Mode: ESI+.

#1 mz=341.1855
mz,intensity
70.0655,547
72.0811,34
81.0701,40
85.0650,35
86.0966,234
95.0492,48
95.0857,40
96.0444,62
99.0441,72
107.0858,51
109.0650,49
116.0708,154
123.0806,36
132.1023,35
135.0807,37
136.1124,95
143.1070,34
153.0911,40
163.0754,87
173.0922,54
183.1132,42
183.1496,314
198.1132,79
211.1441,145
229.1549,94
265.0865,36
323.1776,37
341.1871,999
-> Formula candidates: C20H25N2O3+ 0.85. Top candidate: [M+H]+ of C20H24N2O3. If C20H25N2O3+: peaks explained: 211.1441 C11H19N2O2+, 198.1132 C10H16NO3+, 183.1496 C10H19N2O+, 183.1132 C9H15N2O2+, 173.0922 C7H13N2O3+, 163.0754 C10H11O2+, 153.0911 C9H13O2+, 143.1070 C8H15O2+, 136.1124 C9H14N+, 135.0807 C9H11O+, 132.1023 C6H14NO2+, 123.0806 C8H11O+, 116.0708 C5H10NO2+, 109.0650 C7H9O+, 107.0858 C8H11+, 99.0441 C5H7O2+, 96.0444 C5H6NO+, 95.0857 C7H11+, 95.0492 C6H7O+, 86.0966 C5H12N+, 85.0650 C5H9O+, 81.0701 C6H9+, 72.0811 C4H10N+, 70.0655 C4H8N+. RT = 2.7 min

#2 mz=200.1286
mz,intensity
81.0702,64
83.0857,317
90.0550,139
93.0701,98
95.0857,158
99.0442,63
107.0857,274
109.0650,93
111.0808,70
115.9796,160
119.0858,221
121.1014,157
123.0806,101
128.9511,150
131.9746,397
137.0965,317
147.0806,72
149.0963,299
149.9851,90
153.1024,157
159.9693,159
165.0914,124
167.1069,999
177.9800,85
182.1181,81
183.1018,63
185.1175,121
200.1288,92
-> Ion formula C10H18NO3+; adduct and structure open. RT = 2.7 min

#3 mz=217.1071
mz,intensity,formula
81.0701,131,C6H9+
83.0493,171,C5H7O+
93.0700,186,C7H9+
94.0288,138,
95.0856,204,C7H11+
99.0442,226,C5H7O2+
101.0598,161,C5H9O2+
107.0858,127,C8H11+
111.0442,503,C6H7O2+
113.0600,173,C6H9O2+
119.0859,270,C9H11+ (CH6O5 lost)
123.0806,243,C8H11O+ (C2H6O4 lost)
129.0548,132,C6H9O3+ (C4H8O2 lost)
137.0965,324,C9H13O+ (CH4O4 lost)
139.0756,204,C8H11O2+ (C2H6O3 lost)
141.0916,139,C8H13O2+ (C2H4O3 lost)
151.0391,456,C8H7O3+ (C2H10O2 lost)
155.0704,616,C8H11O3+ (C2H6O2 lost)
155.1068,334,C9H15O2+ (CH2O3 lost)
165.0910,317,
173.0810,476,C8H13O4+ (C2H4O lost)
181.0867,151,C10H13O3+ (2 H2O lost)
183.1020,999,
189.0546,160,
199.0967,161,C10H15O4+ (H2O lost)
200.1287,571,
201.1124,491,
217.1072,463,C10H17O5+ (precursor)
-> Ion C10H17O5+, likely [M+H]+ of C10H16O5; structure open. Estimated probability 0.77. RT = 2.8 min.
Possible structures (probability): 0.10 Lactone G (AA-DEG), O=C1CCCCC(=O)OCCOCCO1 as [M+H]+ | 0.05 bis(2-hydroxyethyl) hexanedioate, O=C(CCCCC(=O)OCCO)OCCO as [M+H-H2O]+ | 0.85 something else

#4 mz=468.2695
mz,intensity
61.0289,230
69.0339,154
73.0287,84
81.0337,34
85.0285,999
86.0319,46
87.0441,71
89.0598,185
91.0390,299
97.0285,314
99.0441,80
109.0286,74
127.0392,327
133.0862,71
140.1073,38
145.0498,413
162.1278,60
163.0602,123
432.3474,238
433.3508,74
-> Fragments with one fitting formula: 162.1278 C11H16N+, 145.0498 C6H9O4+, 133.0862 C6H13O3+, 127.0392 C6H7O3+, 109.0286 C6H5O2+, 99.0441 C5H7O2+, 97.0285 C5H5O2+, 91.0390 C3H7O3+, 89.0598 C4H9O2+, 87.0441 C4H7O2+, 85.0285 C4H5O2+, 73.0287 C3H5O2+, 69.0339 C4H5O+, 61.0289 C2H5O2+. RT = 3.0 min

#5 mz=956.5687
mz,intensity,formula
69.0339,95,C4H5O+
73.0288,45,C3H5O2+
83.0493,38,
87.0442,379,C4H7O2+
89.0598,999,C4H9O2+
90.0632,36,
99.0442,163,C5H7O2+
111.0443,95,C6H7O2+
113.0599,32,
117.0912,43,C6H13O2+
125.0601,31,
131.0707,39,
133.0863,464,C6H13O3+
155.0705,108,C8H11O3+
177.1124,77,C8H17O4+
-> Tentative composition C42H86NO22+. Estimated probability 0.56. RT = 3.1 min.
Possible structures for C42H82O22 [M+NH4]+ (probability): 0.11 OCCOCCOCCOCCOCCOCCOCCOCCOCCOC1COC2C(OCCOCCOCCOCCOCCOCCOCCOCCOCCO)COC12 (in silico) | 0.89 something else

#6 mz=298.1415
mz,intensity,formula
71.0494,120,C4H7O+
81.0701,72,C6H9+
91.8912,73,
93.0699,77,C7H9+
95.0492,77,C6H7O+
95.0856,100,C7H11+
97.0650,121,C6H9O+
97.1013,65,C7H13+
98.0964,66,C6H12N+
99.0441,141,C5H7O2+
107.0492,205,C7H7O+
107.0856,103,C8H11+
109.0650,73,C7H9O+
111.0806,154,C7H11O+
121.0287,119,C7H5O2+
123.0807,71,C8H11O+
125.0964,118,C8H13O+
127.1118,121,C8H15O+
139.0756,92,C8H11O2+
140.1073,155,C8H14NO+
159.0801,83,C11H11O+
175.1119,69,C12H15O+
177.0909,79,C11H13O2+
181.0861,79,C10H13O3+
219.1380,84,C14H19O2+ (C2H2NNaO lost)
245.1536,113,C16H21O2+ (NNaO lost)
263.1644,227,
298.1414,999,C16H21NNaO3+ (precursor)
-> Ion C16H21NNaO3+, likely [M+Na]+ of C16H21NO3; structure open. This ion alone may not settle the call. Estimated probability 0.90. RT = 3.6 min

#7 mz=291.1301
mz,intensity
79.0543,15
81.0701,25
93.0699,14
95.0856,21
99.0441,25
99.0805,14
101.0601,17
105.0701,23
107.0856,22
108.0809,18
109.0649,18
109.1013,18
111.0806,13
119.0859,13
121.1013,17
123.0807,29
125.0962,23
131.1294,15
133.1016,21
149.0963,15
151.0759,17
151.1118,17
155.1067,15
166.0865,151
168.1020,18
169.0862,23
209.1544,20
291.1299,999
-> Formula candidates: C10H19N4O6+ 0.63. Top candidate: [M+H]+ of C10H18N4O6. If C10H19N4O6+: assigned ions: 168.1020 C9H14NO2+, 166.0865 C9H12NO2+, 131.1294 C5H15N4+, 125.0962 C8H13O+, 123.0807 C8H11O+, 111.0806 C7H11O+, 109.1013 C8H13+, 109.0649 C7H9O+, 108.0809 C7H10N+, 107.0856 C8H11+, 105.0701 C8H9+, 101.0601 C5H9O2+, 99.0805 C6H11O+, 99.0441 C5H7O2+, 95.0856 C7H11+, 93.0699 C7H9+, 81.0701 C6H9+, 79.0543 C6H7+. RT = 3.6 min

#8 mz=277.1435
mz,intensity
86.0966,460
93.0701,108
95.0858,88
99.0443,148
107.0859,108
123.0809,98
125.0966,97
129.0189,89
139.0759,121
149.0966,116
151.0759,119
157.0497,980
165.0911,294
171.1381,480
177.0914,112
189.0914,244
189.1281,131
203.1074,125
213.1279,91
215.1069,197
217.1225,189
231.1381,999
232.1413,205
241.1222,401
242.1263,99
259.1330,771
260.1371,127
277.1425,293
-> Neutral losses: H2O to 259.1330, 2 H2O to 241.1222, CH2O2 to 231.1381, C2H4O2 to 217.1225. Fragments with one fitting formula: 171.1381 C10H19O2+, 157.0497 C7H9O4+, 151.0759 C9H11O2+, 149.0966 C10H13O+, 139.0759 C8H11O2+, 129.0189 C5H5O4+, 125.0966 C8H13O+, 123.0809 C8H11O+, 107.0859 C8H11+, 99.0443 C5H7O2+, 95.0858 C7H11+, 93.0701 C7H9+, 86.0966 C5H12N+. RT = 3.7 min

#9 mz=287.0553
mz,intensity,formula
55.0547,52,
59.0497,40,
81.0701,50,
90.9767,176,
91.0542,44,C7H7+
93.0700,71,
95.0856,97,
97.0650,181,
99.0441,45,
107.0857,47,
109.0652,48,
109.1014,110,
111.0807,59,
115.0756,61,
125.0599,47,
125.0964,86,
137.0964,56,
153.0909,42,
179.1067,222,
208.8835,111,
211.1337,42,
220.9351,86,
233.1176,40,
251.1648,50,
253.1799,58,
264.8732,93,
269.0445,999,C15H9O5+ (H2O lost)
270.0482,156,
-> Tentative composition C15H11O6+. Estimated probability 0.80. RT = 3.9 min

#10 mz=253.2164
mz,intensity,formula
55.0547,110,C4H7+
67.0546,92,C5H7+
69.0702,262,C5H9+
81.0701,192,C6H9+
83.0857,196,C6H11+
87.0442,166,C4H7O2+
91.0543,92,C7H7+
93.0700,107,C7H9+
95.0856,364,C7H11+
97.0649,101,C6H9O+
97.1013,142,C7H13+
99.0441,109,C5H7O2+
105.0336,657,
107.0857,167,C8H11+
109.1014,179,C8H13+
111.0807,101,C7H11O+
115.0755,248,C6H11O2+
119.0858,145,C9H11+
121.1012,289,C9H13+
123.0806,155,C8H11O+
123.1172,118,C9H15+
133.1018,85,C10H13+
135.1171,122,C10H15+
140.1440,119,
147.1173,117,
163.0755,999,
164.0790,95,
217.1953,170,C16H25+ (2 H2O lost)
-> Ion formula C16H29O2+; adduct and structure open. Estimated probability 0.99. RT = 4.0 min

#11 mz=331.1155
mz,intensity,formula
67.0547,69,C5H7+
69.0704,66,C5H9+
81.0701,72,C6H9+
93.0700,106,C7H9+
95.0856,144,C7H11+
97.0649,67,C6H9O+
99.0442,57,C5H7O2+
105.0335,58,C7H5O+
107.0495,90,C7H7O+
109.0649,64,C7H9O+
109.1013,70,C8H13+
111.0807,75,C7H11O+
121.1011,54,C9H13+
123.0444,72,C7H7O2+
123.0807,120,C8H11O+
125.0965,93,C8H13O+
127.0756,176,C7H11O2+
135.1172,53,C10H15+
137.0967,58,C9H13O+
149.0599,999,C9H9O2+
150.0635,59,
153.0912,60,C9H13O2+
189.1129,67,C9H17O4+
249.1847,163,
277.2162,77,
296.1938,52,
315.1805,68,
331.1153,959,C16H20NaO6+ (precursor)
-> Tentative composition C16H20NaO6+. Estimated probability 0.61. RT = 4.0 min

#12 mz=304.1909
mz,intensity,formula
67.0547,128,C5H7+
69.0703,95,C5H9+
81.0701,226,C6H9+
86.0966,270,C5H12N+
90.9767,999,
93.0700,106,C7H9+
95.0856,228,C7H11+
97.1011,64,C7H13+
99.0806,178,C6H11O+
107.0857,77,C8H11+
109.1013,242,C8H13+
113.0963,70,C7H13O+
121.1016,140,C9H13+
123.0443,180,C7H7O2+
123.1170,106,C9H15+
125.0963,85,C8H13O+
133.1015,69,C10H13+
135.1171,72,C10H15+
158.9766,189,
180.1022,330,C10H14NO2+
199.1700,158,C12H23O2+
215.1798,114,C16H23+ (C2H3NO3 lost)
233.1899,160,C16H25O+ (C2HNO2 lost)
251.2007,643,
252.2044,137,
269.2112,425,
275.0390,105,
304.1910,750,C18H26NO3+ (precursor)
-> Tentative composition C18H26NO3+. Estimated probability 0.57. RT = 4.1 min

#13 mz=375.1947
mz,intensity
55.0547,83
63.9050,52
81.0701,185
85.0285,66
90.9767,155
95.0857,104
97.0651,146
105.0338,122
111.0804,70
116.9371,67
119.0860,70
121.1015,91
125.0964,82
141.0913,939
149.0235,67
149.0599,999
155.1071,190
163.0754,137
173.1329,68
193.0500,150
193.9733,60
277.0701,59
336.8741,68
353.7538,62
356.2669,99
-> Formula candidates: C25H27O3+ 0.10. Fragments with one fitting formula: 173.1329 C13H17+, 155.1071 C9H15O2+, 141.0913 C8H13O2+, 125.0964 C8H13O+, 121.1015 C9H13+, 119.0860 C9H11+, 111.0804 C7H11O+, 97.0651 C6H9O+, 95.0857 C7H11+, 85.0285 C4H5O2+, 81.0701 C6H9+, 55.0547 C4H7+. RT = 4.3 min

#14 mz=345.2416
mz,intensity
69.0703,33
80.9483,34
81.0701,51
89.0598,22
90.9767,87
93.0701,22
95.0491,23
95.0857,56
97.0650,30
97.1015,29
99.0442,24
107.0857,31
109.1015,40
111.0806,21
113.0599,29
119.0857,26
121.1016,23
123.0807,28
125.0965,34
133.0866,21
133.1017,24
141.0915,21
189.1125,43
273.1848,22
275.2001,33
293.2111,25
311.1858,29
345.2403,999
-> Fragments with one fitting formula: 141.0915 C8H13O2+, 133.1017 C10H13+, 133.0866 C6H13O3+, 125.0965 C8H13O+, 123.0807 C8H11O+, 121.1016 C9H13+, 119.0857 C9H11+, 113.0599 C6H9O2+, 111.0806 C7H11O+, 109.1015 C8H13+, 107.0857 C8H11+, 99.0442 C5H7O2+, 97.1015 C7H13+, 97.0650 C6H9O+, 95.0857 C7H11+, 95.0491 C6H7O+, 93.0701 C7H9+, 89.0598 C4H9O2+, 81.0701 C6H9+, 69.0703 C5H9+. RT = 4.4 min

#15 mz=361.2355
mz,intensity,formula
57.0704,70,C4H9+
63.9915,54,
71.0857,71,C5H11+
80.9480,97,
90.9768,209,
93.0701,79,C7H9+
95.0856,125,C7H11+
97.0649,87,C6H9O+
99.0441,78,C5H7O2+
99.0805,73,C6H11O+
101.0600,73,C5H9O2+
105.0339,71,C7H5O+
109.1014,110,C8H13+
125.0967,93,C8H13O+
135.0442,165,C8H7O2+
135.1171,70,C10H15+
141.9312,59,
155.1067,63,C9H15O2+
158.9641,89,
163.0757,236,C10H11O2+
169.0129,53,
203.1275,56,C10H19O4+
210.8833,57,
256.2638,99,
300.2902,331,
337.4136,54,
343.2260,61,C20H32NaO3+ (H2O lost)
361.2354,999,C20H34NaO4+ (precursor)
-> Tentative composition C20H34NaO4+. A better scan would help confirm this. Estimated probability 0.77. RT = 4.5 min.
Possible structures for C20H34O4 [M+Na]+ (probability): 0.07 Nuapapuin a methyl ester, COC(=O)C(C)C1CCC(C)(CCC2=C(C)CCCC2(C)C)OO1 | 0.05 11-Deoxy-PGE1, CCCCCC(O)C=CC1CCC(=O)C1CCCCCCC(=O)O | 0.88 something else

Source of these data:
Organism or sample type: Homo sapiens
Acquired on: Q Exactive
Study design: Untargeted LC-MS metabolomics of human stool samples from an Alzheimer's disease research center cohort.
Material: stool
Data set: U19 Stanford ADRC Samples
Tags: metabolomics, stool samples
